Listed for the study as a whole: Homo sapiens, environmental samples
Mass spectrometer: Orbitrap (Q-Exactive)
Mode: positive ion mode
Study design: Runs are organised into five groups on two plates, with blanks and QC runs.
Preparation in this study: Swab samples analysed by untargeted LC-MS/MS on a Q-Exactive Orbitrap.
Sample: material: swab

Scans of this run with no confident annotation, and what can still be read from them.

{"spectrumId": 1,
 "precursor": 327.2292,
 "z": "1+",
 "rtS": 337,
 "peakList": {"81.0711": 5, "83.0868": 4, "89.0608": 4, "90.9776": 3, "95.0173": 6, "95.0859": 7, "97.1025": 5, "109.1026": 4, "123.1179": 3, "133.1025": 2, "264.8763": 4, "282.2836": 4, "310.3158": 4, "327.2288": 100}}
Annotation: Composition C20H32NaO2+; not identified further. Another ion of the same compound would help confirm this.

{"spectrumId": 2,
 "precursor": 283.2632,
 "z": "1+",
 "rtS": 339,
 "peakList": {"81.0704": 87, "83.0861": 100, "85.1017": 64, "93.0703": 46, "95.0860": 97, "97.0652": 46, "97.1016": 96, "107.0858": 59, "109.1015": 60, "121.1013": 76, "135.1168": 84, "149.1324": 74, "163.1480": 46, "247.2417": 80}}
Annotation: Ion C18H35O2+, likely [M+H]+ of C18H34O2; structure open. Class: Fatty Acyls. Estimated probability 0.87.
Peak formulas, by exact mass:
81.0704 C6H9+
83.0861 C6H11+
85.1017 C6H13+
93.0703 C7H9+
95.0860 C7H11+
97.0652 C6H9O+
97.1016 C7H13+
107.0858 C8H11+
109.1015 C8H13+
121.1013 C9H13+
135.1168 C10H15+
149.1324 C11H17+
247.2417 C18H31+

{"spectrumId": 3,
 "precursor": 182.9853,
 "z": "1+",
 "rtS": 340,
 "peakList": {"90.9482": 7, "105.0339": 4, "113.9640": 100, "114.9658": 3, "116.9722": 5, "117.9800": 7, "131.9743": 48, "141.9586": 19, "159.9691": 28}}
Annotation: Reads as inorganic or metal-containing ion. Estimated probability 0.80.
